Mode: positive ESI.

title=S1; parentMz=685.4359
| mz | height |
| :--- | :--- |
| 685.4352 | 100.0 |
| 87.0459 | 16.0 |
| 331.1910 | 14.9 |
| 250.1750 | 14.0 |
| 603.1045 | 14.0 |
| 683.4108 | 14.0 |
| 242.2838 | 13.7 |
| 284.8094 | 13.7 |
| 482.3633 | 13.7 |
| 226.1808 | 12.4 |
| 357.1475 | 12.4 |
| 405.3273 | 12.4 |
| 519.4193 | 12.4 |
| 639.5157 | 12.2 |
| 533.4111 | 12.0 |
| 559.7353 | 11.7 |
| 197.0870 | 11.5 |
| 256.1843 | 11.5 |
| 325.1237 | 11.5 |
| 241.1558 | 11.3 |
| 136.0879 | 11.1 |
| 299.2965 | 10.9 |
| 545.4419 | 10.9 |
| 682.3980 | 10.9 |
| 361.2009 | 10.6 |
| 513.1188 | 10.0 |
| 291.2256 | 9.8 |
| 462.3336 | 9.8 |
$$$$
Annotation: Ion formula probably C42H63NaO4P+. Another ion of the same compound would help confirm this. Retention time: 679 s.

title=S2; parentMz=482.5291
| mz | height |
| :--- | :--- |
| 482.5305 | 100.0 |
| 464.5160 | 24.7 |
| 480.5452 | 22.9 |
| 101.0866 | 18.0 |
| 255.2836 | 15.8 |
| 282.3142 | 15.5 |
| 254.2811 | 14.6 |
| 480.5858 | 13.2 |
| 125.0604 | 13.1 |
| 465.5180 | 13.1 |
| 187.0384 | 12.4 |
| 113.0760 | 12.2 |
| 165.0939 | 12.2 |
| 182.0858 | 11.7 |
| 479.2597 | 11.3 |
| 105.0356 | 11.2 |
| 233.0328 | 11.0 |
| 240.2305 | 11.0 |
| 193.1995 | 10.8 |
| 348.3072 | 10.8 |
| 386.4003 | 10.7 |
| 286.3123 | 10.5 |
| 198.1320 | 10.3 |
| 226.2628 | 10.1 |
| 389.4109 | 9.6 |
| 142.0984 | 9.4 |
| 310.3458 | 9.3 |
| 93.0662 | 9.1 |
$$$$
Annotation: Ion formula probably C32H68NO+. This scan alone may not settle the call. Retention time: 703 s.

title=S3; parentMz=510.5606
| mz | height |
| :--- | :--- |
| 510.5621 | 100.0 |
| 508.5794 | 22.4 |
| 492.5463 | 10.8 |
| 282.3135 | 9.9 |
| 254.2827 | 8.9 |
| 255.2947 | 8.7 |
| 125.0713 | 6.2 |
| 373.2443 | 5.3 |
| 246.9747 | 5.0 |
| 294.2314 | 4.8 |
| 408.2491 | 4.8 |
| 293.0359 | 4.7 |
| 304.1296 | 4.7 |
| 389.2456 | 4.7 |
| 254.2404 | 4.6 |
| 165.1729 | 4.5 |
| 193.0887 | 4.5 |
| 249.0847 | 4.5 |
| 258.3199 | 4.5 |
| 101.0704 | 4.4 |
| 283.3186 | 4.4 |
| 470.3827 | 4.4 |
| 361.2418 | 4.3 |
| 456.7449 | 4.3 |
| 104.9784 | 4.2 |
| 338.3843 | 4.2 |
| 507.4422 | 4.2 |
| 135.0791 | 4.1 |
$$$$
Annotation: Ion formula probably C34H72NO+. Retention time: 708 s.

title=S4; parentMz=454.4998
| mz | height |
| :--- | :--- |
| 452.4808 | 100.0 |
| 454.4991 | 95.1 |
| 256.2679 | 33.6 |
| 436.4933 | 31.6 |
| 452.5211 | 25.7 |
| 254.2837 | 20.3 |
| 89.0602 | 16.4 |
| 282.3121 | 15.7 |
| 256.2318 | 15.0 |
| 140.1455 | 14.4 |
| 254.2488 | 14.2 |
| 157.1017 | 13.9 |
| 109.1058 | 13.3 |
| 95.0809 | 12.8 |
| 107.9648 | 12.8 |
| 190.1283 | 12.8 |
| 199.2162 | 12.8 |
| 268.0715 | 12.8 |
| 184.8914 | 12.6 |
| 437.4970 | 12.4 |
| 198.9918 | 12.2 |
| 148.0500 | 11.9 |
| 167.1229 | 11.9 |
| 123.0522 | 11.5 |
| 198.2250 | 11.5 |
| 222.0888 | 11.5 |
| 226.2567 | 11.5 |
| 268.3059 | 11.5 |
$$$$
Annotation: Ion formula probably C30H64NO+. Much of the strong signal is not assigned to this ion. Retention time: 721 s.

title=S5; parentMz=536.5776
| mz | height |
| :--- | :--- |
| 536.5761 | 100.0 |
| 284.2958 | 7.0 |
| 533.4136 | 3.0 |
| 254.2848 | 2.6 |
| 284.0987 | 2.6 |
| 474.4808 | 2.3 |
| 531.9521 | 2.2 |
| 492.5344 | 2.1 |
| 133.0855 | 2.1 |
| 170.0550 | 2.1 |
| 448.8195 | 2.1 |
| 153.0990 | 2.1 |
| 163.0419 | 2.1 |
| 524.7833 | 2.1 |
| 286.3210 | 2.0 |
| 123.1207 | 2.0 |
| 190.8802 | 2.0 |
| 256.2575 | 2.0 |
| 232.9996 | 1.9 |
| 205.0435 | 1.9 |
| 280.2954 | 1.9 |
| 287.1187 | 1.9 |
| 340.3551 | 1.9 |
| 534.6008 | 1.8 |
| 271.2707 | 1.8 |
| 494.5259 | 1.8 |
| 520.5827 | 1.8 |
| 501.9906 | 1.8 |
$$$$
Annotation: Ion formula probably C36H74NO+. This scan alone may not settle the call. Retention time: 723 s.

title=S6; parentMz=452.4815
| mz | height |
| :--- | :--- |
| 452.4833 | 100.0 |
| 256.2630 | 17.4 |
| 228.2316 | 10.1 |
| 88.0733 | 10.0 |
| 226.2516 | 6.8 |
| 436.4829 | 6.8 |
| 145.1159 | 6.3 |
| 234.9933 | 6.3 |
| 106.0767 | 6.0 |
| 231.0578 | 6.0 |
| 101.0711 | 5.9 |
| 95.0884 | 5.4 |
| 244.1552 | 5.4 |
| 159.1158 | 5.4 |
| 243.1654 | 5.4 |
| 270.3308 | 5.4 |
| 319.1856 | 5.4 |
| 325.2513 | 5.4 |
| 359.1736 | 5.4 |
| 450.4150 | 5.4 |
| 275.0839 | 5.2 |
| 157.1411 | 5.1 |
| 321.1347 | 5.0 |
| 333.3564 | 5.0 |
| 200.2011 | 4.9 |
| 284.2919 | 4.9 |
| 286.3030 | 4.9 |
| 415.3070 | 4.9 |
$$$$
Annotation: Ion formula probably C30H62NO+. This scan alone may not settle the call. Retention time: 724 s.

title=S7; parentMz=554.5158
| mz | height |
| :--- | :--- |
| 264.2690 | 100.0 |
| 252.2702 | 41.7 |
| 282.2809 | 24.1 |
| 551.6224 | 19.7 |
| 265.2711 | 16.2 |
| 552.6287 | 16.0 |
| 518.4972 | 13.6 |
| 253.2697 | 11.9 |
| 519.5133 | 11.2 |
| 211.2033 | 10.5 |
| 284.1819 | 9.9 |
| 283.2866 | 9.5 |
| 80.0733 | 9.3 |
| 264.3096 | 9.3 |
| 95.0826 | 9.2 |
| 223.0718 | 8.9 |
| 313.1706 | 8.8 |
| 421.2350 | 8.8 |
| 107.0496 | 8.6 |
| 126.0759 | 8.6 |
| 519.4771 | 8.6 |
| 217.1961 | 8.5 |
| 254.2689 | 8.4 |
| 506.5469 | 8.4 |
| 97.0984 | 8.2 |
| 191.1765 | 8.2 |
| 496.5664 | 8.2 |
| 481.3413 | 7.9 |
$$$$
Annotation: Likely the lipid Cer 34:1;O3 (C34H67NO4, [M+H]+). Confidence 0.74. Retention time: 733 s.
Annotated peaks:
  519.4771 = C34H63O3+ (H2O + NH3 lost)
  282.2809 = C18H36NO+
  264.2690 = C18H34N+
  252.2702 = C17H34N+
  217.1961 = C16H25+
  107.0496 = C7H7O+

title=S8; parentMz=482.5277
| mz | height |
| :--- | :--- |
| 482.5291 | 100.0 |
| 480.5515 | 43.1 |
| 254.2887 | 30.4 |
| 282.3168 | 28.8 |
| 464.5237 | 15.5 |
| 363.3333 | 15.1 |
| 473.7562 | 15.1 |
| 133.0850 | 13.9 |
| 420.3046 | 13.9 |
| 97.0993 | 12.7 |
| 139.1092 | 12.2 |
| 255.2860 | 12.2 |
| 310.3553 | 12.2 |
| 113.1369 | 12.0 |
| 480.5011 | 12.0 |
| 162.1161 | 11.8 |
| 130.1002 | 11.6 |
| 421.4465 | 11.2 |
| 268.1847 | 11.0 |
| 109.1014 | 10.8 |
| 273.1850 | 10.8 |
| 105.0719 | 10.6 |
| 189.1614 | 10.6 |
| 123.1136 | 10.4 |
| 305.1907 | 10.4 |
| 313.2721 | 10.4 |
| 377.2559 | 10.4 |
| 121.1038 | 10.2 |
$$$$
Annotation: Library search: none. No formula scored well. Small ions: 109.1014 C8H13+. Retention time: 735 s.

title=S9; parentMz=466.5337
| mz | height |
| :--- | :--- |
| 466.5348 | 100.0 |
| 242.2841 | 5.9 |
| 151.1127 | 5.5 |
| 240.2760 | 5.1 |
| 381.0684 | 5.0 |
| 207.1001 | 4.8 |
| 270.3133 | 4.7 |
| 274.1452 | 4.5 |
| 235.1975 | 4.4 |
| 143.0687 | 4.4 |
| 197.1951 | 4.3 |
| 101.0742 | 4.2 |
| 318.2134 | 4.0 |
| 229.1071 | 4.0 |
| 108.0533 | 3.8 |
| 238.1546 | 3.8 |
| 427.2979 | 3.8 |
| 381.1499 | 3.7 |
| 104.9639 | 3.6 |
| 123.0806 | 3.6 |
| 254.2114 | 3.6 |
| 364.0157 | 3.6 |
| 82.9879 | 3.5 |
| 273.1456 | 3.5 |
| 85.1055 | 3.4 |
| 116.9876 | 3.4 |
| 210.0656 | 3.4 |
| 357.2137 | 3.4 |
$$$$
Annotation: Ion formula probably C32H68N+. Retention time: 748 s.

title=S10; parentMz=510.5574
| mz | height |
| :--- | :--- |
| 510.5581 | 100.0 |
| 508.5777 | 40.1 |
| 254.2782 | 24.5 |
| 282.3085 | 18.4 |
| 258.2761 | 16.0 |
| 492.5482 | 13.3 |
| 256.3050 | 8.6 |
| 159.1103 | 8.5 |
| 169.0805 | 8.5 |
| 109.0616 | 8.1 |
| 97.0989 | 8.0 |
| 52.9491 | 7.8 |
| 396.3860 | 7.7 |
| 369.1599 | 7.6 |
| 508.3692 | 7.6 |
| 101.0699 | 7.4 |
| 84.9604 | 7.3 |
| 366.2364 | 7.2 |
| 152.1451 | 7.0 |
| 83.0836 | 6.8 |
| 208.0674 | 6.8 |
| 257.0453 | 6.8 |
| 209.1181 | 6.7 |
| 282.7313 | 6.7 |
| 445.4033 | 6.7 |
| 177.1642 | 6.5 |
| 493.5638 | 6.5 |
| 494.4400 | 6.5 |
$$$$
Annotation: Ion formula probably C34H72NO+. This scan alone may not settle the call. Retention time: 771 s.

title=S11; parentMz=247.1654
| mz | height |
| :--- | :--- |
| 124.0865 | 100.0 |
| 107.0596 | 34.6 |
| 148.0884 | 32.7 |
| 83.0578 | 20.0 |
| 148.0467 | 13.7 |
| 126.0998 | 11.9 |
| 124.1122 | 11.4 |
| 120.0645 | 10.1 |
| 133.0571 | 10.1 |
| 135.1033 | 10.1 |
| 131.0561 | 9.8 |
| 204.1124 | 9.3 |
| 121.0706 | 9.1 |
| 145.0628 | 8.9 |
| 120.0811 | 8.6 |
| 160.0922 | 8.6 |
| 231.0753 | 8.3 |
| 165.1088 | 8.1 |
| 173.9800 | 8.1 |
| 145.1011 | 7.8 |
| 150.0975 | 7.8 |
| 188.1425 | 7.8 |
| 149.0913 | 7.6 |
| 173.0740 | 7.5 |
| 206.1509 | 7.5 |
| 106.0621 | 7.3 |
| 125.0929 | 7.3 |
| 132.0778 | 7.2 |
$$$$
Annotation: Ion formula probably C12H19N6+. This scan alone may not settle the call. Confidence 0.80. Retention time: 772 s.
Annotated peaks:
  135.1033 = C9H13N+•
  124.1122 = C8H14N+
  124.0865 = C6H10N3+
  120.0811 = C8H10N+
  107.0596 = C6H7N2+

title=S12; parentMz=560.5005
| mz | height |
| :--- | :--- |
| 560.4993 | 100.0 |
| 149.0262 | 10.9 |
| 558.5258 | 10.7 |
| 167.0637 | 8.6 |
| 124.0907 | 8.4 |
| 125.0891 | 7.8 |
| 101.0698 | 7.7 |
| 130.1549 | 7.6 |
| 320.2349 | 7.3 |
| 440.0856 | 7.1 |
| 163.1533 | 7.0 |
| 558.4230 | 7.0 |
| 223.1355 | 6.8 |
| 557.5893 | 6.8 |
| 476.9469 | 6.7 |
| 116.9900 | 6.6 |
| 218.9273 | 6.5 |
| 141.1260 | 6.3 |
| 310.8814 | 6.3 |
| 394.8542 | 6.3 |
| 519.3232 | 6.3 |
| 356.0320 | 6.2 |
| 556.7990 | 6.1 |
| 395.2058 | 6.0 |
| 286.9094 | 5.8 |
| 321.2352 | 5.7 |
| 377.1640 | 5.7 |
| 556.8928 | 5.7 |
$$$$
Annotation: The ion is C34H67NNaO3+. Another ion of the same compound would help confirm this. Retention time: 786 s.

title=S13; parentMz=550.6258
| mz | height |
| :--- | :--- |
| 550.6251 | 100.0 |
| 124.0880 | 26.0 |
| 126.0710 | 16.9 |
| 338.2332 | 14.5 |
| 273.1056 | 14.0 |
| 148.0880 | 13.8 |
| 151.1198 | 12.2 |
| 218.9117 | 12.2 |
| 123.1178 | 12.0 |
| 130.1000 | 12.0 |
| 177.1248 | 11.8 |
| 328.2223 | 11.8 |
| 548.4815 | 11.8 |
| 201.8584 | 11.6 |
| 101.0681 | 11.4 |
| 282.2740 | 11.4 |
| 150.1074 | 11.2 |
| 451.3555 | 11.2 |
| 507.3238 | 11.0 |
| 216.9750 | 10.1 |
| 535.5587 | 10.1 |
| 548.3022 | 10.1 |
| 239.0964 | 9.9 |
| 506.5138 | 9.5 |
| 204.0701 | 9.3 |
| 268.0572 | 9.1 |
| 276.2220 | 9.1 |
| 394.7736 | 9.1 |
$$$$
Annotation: Ion formula probably C38H80N+. This scan alone may not settle the call. Much of the strong signal is not assigned to this ion. Retention time: 788 s.

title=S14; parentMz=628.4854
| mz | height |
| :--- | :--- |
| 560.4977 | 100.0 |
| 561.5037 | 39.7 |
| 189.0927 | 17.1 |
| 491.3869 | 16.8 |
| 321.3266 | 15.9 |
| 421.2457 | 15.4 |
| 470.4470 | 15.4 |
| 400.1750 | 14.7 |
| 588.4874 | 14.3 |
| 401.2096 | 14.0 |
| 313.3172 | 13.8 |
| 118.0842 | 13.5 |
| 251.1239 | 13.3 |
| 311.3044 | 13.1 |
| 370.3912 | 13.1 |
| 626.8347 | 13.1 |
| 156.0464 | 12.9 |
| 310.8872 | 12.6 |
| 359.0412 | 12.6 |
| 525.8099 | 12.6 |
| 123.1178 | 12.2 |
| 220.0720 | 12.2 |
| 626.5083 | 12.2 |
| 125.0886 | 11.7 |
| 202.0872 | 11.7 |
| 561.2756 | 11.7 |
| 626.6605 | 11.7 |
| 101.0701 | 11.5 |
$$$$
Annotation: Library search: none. No formula scored well. Small ions: 123.1178 C9H15+, 101.0701 C4H9N2O+. Retention time: 788 s.

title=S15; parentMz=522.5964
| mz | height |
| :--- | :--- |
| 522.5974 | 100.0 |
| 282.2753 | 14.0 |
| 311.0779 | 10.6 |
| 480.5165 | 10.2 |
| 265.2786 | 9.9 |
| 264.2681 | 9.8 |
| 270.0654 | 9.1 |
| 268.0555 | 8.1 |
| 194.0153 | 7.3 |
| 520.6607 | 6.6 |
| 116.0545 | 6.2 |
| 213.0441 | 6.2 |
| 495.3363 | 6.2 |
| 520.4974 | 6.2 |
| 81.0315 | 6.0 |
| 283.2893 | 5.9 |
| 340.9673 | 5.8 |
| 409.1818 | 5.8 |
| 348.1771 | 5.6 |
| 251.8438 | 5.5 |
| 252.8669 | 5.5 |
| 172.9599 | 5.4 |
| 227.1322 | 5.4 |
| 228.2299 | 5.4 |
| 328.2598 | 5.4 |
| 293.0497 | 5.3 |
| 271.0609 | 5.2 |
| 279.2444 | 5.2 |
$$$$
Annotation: Ion formula probably C36H76N+. Retention time: 793 s.

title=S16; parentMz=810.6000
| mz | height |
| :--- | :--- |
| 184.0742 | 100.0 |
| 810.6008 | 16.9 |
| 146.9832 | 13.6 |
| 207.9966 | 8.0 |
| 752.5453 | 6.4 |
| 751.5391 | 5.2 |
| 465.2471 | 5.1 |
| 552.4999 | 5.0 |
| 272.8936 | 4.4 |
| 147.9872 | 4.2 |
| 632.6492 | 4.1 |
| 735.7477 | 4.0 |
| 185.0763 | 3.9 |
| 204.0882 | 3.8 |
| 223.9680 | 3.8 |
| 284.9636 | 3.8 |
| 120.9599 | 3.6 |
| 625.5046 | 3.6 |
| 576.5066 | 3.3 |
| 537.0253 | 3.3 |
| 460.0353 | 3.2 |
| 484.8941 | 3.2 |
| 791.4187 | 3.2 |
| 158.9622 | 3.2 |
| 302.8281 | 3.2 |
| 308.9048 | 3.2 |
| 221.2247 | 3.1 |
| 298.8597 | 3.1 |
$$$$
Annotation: Likely the lipid PC 38:4 (C46H84NO8P, [M+H]+). Confidence 0.76. Retention time: 795 s.
Annotated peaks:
  810.6008 = C46H85NO8P+ precursor
  552.4999 = C34H66NO4+
  146.9832 = C4H4O4P+

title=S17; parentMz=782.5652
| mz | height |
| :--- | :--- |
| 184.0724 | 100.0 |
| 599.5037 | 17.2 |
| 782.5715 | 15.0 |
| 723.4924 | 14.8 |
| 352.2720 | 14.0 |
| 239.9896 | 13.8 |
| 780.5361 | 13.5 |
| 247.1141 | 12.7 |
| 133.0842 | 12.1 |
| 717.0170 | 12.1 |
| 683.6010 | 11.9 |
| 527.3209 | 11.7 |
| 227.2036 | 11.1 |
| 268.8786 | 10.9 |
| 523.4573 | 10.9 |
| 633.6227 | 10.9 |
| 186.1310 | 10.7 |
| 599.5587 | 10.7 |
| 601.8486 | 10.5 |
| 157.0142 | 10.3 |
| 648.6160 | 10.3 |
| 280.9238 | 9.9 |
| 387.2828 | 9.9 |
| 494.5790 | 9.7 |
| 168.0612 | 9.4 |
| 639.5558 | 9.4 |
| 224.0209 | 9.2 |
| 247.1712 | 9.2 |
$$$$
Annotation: Ion formula probably C42H82NNaO8P+. This scan alone may not settle the call. Confidence 0.85. Retention time: 797 s.
Annotated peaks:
  782.5715 = C42H82NNaO8P+ precursor
  723.4924 = C39H73NaO8P+ (C3H9N lost)
  599.5587 = C37H75O5+

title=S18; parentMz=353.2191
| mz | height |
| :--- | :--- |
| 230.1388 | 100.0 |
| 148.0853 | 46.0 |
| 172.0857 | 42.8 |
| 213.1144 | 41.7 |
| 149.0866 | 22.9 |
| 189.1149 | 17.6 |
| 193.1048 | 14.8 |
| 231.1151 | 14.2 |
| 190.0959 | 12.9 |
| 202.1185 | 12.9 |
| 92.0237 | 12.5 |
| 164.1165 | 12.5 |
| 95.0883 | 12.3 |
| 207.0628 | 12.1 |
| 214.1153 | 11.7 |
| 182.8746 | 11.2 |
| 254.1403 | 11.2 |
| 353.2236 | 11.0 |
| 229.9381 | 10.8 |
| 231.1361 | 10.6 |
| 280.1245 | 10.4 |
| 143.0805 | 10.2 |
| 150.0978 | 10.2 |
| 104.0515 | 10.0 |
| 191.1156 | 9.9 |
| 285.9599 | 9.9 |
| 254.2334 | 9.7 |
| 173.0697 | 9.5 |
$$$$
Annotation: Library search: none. Formula candidates: C17H29N4O4+ (score 0.10, explains 71%). Retention time: 798 s.

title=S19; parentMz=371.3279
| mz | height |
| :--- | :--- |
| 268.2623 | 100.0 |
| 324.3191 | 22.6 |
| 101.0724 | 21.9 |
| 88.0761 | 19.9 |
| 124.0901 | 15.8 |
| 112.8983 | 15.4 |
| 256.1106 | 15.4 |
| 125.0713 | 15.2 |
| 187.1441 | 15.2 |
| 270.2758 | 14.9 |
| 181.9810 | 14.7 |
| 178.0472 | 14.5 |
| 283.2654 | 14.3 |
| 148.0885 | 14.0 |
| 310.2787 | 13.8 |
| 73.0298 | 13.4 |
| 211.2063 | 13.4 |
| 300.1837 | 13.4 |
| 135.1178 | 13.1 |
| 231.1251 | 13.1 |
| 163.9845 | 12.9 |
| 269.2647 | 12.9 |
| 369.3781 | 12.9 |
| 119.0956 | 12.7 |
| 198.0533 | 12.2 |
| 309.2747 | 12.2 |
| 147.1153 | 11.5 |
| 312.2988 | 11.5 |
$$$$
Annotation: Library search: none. Formula candidates: C21H43N2O3+ (score 0.26, explains 39%). Small ions: 135.1178 C10H15+, 88.0761 C4H10NO+. Retention time: 799 s.

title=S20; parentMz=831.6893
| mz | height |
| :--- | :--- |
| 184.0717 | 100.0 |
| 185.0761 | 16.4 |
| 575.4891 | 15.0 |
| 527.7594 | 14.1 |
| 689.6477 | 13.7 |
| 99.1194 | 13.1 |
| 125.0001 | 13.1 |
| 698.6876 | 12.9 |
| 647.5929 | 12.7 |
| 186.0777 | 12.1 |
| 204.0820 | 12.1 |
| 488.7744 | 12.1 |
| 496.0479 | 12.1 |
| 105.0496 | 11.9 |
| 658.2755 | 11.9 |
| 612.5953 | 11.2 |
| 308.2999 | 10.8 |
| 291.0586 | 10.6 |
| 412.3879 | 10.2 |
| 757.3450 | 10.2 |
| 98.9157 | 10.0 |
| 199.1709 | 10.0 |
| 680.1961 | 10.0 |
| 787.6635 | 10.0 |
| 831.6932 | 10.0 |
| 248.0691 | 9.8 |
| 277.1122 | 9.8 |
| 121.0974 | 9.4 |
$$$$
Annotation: Ion formula probably C47H96N2O7P+. This scan alone may not settle the call. Confidence 0.55. Retention time: 801 s.
Annotated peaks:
  831.6932 = C47H96N2O7P+ precursor
  787.6635 = C45H92N2O6P+ (C2H4O lost)
  204.0820 = C15H10N+
  184.0717 = C5H15NO4P+
  125.0001 = C2H6O4P+
  121.0974 = C4H13N2O2+

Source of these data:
MS platform: maXis
Sample metadata: run type: medium control
Dataset: Bicarbonate and Pseudomonas 3D
